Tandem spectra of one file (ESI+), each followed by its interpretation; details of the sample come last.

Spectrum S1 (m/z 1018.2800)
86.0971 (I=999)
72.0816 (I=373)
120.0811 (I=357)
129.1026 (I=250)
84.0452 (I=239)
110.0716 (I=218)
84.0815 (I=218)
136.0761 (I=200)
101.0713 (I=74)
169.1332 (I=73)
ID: By mass alone: 136.0761 C8H10NO+, 110.0716 C5H8N3+, 101.0713 C4H9N2O+, 86.0971 C5H12N+, 84.0815 C5H10N+, 84.0452 C4H6NO+, 72.0816 C4H10N+. RT 657 s.

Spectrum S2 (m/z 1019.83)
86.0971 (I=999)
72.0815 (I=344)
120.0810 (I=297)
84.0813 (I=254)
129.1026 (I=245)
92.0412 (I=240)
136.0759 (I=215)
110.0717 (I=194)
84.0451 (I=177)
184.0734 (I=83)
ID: By mass alone: 136.0759 C8H10NO+, 110.0717 C5H8N3+, 86.0971 C5H12N+, 84.0813 C5H10N+, 84.0451 C4H6NO+, 72.0815 C4H10N+. RT 649 s.

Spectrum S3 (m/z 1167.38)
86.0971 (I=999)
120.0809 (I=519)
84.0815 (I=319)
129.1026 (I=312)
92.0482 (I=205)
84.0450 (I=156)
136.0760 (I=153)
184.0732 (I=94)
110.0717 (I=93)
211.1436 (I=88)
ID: By mass alone: 136.0760 C8H10NO+, 110.0717 C5H8N3+, 86.0971 C5H12N+, 84.0815 C5H10N+, 84.0450 C4H6NO+. RT 653 s.

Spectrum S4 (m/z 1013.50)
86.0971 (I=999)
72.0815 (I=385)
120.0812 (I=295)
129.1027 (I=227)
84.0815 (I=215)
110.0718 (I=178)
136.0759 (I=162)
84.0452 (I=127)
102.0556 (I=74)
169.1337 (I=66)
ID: By mass alone: 136.0759 C8H10NO+, 102.0556 C4H8NO2+, 86.0971 C5H12N+, 84.0815 C5H10N+, 84.0452 C4H6NO+, 72.0815 C4H10N+. RT 650 s.

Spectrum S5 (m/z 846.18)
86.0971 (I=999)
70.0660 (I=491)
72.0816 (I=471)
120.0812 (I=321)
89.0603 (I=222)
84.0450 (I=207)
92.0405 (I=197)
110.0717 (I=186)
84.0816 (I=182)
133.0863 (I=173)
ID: By mass alone: 133.0863 C6H13O3+, 110.0717 C5H8N3+, 89.0603 C4H9O2+, 86.0971 C5H12N+, 84.0816 C5H10N+, 84.0450 C4H6NO+, 72.0816 C4H10N+, 70.0660 C4H8N+. RT 655 s.

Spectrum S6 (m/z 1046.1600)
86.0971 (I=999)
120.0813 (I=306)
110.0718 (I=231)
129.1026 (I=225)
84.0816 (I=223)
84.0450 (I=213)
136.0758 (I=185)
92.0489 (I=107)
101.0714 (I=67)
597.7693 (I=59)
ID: By mass alone: 101.0714 C4H9N2O+, 86.0971 C5H12N+, 84.0816 C5H10N+, 84.0450 C4H6NO+. RT 655 s.

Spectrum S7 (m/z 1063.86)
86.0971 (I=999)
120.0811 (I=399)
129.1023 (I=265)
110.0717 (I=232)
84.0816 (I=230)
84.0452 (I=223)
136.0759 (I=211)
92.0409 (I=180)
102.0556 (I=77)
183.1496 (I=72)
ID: By mass alone: 136.0759 C8H10NO+, 110.0717 C5H8N3+, 102.0556 C4H8NO2+, 86.0971 C5H12N+, 84.0816 C5H10N+, 84.0452 C4H6NO+. RT 653 s.

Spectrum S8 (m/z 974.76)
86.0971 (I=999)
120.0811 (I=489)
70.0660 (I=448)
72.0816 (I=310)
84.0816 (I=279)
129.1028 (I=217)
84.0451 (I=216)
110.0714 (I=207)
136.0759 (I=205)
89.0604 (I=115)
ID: By mass alone: 136.0759 C8H10NO+, 110.0714 C5H8N3+, 89.0604 C4H9O2+, 86.0971 C5H12N+, 84.0816 C5H10N+, 84.0451 C4H6NO+, 72.0816 C4H10N+, 70.0660 C4H8N+. RT 656 s.

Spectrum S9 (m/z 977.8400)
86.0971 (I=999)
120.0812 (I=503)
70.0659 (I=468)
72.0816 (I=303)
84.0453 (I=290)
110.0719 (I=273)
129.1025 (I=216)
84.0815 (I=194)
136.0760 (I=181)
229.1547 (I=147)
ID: By mass alone: 136.0760 C8H10NO+, 86.0971 C5H12N+, 84.0815 C5H10N+, 84.0453 C4H6NO+, 72.0816 C4H10N+, 70.0659 C4H8N+. RT 652 s.

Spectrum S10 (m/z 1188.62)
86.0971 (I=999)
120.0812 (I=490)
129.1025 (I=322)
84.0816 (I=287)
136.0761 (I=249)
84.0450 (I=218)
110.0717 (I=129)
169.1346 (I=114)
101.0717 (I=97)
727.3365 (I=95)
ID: By mass alone: 169.1346 C9H17N2O+, 136.0761 C8H10NO+, 110.0717 C5H8N3+, 101.0717 C4H9N2O+, 86.0971 C5H12N+, 84.0816 C5H10N+, 84.0450 C4H6NO+. RT 654 s.

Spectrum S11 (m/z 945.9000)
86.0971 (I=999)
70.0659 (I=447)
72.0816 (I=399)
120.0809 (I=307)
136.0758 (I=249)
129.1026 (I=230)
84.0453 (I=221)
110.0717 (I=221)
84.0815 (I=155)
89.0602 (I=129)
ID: By mass alone: 110.0717 C5H8N3+, 89.0602 C4H9O2+, 86.0971 C5H12N+, 84.0815 C5H10N+, 84.0453 C4H6NO+, 72.0816 C4H10N+, 70.0659 C4H8N+. RT 653 s.

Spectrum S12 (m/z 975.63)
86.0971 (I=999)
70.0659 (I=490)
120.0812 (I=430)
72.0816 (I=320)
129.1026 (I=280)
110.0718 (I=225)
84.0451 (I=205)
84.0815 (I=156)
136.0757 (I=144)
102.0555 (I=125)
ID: By mass alone: 102.0555 C4H8NO2+, 86.0971 C5H12N+, 84.0815 C5H10N+, 84.0451 C4H6NO+, 72.0816 C4H10N+, 70.0659 C4H8N+. RT 654 s.

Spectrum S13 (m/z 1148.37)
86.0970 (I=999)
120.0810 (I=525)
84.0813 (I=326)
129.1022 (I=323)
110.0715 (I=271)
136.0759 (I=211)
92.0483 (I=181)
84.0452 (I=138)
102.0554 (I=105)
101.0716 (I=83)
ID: By mass alone: 136.0759 C8H10NO+, 110.0715 C5H8N3+, 102.0554 C4H8NO2+, 101.0716 C4H9N2O+, 86.0970 C5H12N+, 84.0813 C5H10N+, 84.0452 C4H6NO+. RT 656 s.

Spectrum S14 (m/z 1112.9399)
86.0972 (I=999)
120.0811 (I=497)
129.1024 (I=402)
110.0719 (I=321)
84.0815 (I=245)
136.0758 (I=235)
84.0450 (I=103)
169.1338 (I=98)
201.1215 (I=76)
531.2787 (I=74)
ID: By mass alone: 86.0972 C5H12N+, 84.0815 C5H10N+, 84.0450 C4H6NO+. RT 649 s.

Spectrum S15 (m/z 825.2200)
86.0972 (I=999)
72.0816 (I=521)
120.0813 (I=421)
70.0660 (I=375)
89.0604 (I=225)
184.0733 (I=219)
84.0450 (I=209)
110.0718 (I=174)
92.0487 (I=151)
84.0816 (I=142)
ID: By mass alone: 89.0604 C4H9O2+, 86.0972 C5H12N+, 84.0816 C5H10N+, 84.0450 C4H6NO+, 72.0816 C4H10N+, 70.0660 C4H8N+. RT 651 s.

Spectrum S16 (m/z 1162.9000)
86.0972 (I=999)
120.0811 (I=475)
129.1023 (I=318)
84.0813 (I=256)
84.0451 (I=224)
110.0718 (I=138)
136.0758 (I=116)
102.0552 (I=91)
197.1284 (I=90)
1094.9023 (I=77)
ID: By mass alone: 102.0552 C4H8NO2+, 86.0972 C5H12N+, 84.0813 C5H10N+, 84.0451 C4H6NO+. RT 650 s.

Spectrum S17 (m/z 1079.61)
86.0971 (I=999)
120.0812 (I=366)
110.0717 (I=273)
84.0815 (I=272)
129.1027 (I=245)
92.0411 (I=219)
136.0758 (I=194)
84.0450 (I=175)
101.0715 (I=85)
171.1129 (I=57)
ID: By mass alone: 110.0717 C5H8N3+, 101.0715 C4H9N2O+, 86.0971 C5H12N+, 84.0815 C5H10N+, 84.0450 C4H6NO+. RT 651 s.

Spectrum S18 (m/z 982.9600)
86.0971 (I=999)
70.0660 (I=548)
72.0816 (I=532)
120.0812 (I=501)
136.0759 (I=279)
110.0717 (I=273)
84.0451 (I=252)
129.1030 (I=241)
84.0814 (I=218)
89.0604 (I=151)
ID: By mass alone: 136.0759 C8H10NO+, 110.0717 C5H8N3+, 89.0604 C4H9O2+, 86.0971 C5H12N+, 84.0814 C5H10N+, 84.0451 C4H6NO+, 72.0816 C4H10N+, 70.0660 C4H8N+. RT 652 s.

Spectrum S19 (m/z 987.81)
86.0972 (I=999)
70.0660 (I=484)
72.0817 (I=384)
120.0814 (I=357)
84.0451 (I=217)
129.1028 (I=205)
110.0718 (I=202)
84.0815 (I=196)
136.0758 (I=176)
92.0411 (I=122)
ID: By mass alone: 86.0972 C5H12N+, 84.0815 C5H10N+, 84.0451 C4H6NO+, 72.0817 C4H10N+, 70.0660 C4H8N+. RT 651 s.

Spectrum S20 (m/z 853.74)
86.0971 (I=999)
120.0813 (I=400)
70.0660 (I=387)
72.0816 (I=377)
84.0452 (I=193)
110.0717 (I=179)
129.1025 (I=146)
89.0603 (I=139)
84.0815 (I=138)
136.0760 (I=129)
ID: By mass alone: 136.0760 C8H10NO+, 110.0717 C5H8N3+, 89.0603 C4H9O2+, 86.0971 C5H12N+, 84.0815 C5H10N+, 84.0452 C4H6NO+, 72.0816 C4H10N+, 70.0660 C4H8N+. RT 650 s.

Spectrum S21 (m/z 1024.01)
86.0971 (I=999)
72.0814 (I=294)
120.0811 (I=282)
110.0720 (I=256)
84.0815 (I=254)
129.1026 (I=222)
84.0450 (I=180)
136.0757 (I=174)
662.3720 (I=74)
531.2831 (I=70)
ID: By mass alone: 86.0971 C5H12N+, 84.0815 C5H10N+, 84.0450 C4H6NO+, 72.0814 C4H10N+. RT 653 s.

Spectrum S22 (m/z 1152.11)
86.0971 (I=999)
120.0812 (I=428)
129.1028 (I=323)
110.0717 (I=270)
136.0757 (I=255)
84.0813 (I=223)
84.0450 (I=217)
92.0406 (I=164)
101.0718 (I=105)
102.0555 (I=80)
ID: By mass alone: 110.0717 C5H8N3+, 102.0555 C4H8NO2+, 101.0718 C4H9N2O+, 86.0971 C5H12N+, 84.0813 C5H10N+, 84.0450 C4H6NO+. RT 654 s.

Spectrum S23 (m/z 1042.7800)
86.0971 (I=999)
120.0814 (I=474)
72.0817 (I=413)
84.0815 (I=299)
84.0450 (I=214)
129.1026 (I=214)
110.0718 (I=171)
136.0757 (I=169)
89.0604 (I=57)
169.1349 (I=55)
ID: By mass alone: 110.0718 C5H8N3+, 89.0604 C4H9O2+, 86.0971 C5H12N+, 84.0815 C5H10N+, 84.0450 C4H6NO+. RT 655 s.

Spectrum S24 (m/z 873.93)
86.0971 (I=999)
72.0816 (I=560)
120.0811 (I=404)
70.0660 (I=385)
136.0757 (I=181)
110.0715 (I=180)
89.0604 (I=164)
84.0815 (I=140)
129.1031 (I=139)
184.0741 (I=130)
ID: By mass alone: 110.0715 C5H8N3+, 89.0604 C4H9O2+, 86.0971 C5H12N+, 84.0815 C5H10N+, 72.0816 C4H10N+, 70.0660 C4H8N+. RT 656 s.

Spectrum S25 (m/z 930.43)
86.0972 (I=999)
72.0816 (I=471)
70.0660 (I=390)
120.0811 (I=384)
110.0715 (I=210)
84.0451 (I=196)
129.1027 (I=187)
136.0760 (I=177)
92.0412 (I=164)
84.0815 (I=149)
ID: By mass alone: 136.0760 C8H10NO+, 110.0715 C5H8N3+, 86.0972 C5H12N+, 84.0815 C5H10N+, 84.0451 C4H6NO+, 72.0816 C4H10N+, 70.0660 C4H8N+. RT 650 s.

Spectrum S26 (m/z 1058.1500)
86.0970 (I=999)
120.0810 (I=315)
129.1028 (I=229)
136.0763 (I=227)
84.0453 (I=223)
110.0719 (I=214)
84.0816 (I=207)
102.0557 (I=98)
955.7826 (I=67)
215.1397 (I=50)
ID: By mass alone: 136.0763 C8H10NO+, 102.0557 C4H8NO2+, 86.0970 C5H12N+, 84.0816 C5H10N+, 84.0453 C4H6NO+. RT 652 s.

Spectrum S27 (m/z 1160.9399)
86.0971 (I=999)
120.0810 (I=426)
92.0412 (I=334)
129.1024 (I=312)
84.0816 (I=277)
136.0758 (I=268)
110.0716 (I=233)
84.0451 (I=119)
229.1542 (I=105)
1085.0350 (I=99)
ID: By mass alone: 110.0716 C5H8N3+, 86.0971 C5H12N+, 84.0816 C5H10N+, 84.0451 C4H6NO+. RT 651 s.

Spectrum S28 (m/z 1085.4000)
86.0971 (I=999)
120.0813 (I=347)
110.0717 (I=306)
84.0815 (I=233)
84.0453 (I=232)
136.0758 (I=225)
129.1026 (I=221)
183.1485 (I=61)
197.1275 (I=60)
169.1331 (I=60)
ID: By mass alone: 110.0717 C5H8N3+, 86.0971 C5H12N+, 84.0815 C5H10N+, 84.0453 C4H6NO+. RT 656 s.

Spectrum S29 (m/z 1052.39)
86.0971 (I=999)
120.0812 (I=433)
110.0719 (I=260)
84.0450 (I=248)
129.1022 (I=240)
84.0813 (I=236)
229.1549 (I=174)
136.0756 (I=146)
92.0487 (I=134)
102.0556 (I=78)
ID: By mass alone: 102.0556 C4H8NO2+, 86.0971 C5H12N+, 84.0813 C5H10N+, 84.0450 C4H6NO+. RT 650 s.

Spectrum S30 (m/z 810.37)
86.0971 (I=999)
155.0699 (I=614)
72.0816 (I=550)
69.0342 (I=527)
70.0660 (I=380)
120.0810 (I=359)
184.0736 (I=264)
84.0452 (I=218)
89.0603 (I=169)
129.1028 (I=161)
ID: By mass alone: 89.0603 C4H9O2+, 86.0971 C5H12N+, 84.0452 C4H6NO+, 72.0816 C4H10N+, 70.0660 C4H8N+, 69.0342 C4H5O+. RT 653 s.

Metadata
Organism: Nostoc punctiforme
Acquired on: Q Exactive
Preparation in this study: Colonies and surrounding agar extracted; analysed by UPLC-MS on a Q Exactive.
This injection: genotype: pks2 knockout; strain: ATCC 29133 (PCC 73102)
Project: Nostoc punctiforme ATCC 29133
